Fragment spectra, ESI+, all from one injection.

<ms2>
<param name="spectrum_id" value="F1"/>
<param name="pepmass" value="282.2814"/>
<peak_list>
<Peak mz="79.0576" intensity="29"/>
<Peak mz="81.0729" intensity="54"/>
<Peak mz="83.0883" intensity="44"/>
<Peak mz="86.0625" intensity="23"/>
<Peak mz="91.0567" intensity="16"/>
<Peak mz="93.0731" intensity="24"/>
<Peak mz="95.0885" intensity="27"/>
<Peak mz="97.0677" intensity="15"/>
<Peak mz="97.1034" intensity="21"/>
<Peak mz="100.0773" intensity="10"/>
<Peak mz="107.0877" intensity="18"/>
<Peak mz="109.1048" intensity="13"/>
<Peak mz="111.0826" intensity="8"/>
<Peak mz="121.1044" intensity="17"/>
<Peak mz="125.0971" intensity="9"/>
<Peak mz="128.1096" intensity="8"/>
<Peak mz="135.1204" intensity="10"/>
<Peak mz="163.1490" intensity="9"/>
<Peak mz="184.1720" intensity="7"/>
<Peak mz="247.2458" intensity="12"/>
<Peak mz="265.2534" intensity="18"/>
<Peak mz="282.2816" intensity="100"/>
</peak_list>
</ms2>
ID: Tentative composition C18H36NO+. This scan alone may not settle the call. Much of the strong signal is not assigned to this ion. RT 3.6 min.

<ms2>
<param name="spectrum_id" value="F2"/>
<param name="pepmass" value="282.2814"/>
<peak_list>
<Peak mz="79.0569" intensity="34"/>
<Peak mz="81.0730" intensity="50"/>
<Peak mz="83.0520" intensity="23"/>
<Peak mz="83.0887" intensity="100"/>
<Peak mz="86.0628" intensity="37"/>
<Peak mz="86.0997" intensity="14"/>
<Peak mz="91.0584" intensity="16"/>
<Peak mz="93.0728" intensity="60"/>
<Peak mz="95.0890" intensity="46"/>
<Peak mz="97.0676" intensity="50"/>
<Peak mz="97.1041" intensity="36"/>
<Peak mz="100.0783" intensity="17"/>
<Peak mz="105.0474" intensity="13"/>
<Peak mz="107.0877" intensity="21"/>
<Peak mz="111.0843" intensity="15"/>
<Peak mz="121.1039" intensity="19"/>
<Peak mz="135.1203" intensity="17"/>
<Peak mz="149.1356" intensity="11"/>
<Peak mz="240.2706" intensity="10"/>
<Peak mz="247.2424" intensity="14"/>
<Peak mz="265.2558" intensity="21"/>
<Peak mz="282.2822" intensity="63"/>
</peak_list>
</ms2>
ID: Tentative composition C18H36NO+. This scan alone may not settle the call. Much of the strong signal is not assigned to this ion. RT 3.6 min.

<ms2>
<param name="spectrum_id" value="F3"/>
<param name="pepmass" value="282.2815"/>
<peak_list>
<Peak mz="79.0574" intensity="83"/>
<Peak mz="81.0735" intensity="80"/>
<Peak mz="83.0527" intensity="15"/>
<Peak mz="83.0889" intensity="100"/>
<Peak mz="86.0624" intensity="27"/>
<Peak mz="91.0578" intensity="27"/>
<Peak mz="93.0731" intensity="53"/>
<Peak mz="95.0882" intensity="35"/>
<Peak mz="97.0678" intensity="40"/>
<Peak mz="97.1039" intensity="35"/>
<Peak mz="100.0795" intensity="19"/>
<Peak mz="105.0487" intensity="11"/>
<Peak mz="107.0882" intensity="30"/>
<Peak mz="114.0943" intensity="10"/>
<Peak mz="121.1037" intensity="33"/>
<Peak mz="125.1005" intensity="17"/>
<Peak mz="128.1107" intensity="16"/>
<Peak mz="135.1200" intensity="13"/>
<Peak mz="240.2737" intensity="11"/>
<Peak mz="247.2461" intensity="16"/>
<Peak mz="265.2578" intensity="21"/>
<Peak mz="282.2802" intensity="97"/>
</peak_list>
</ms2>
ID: Tentative composition C18H36NO+. This scan alone may not settle the call. Much of the strong signal is not assigned to this ion. RT 3.6 min.

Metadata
MS platform: maXis
Run type: blank
Data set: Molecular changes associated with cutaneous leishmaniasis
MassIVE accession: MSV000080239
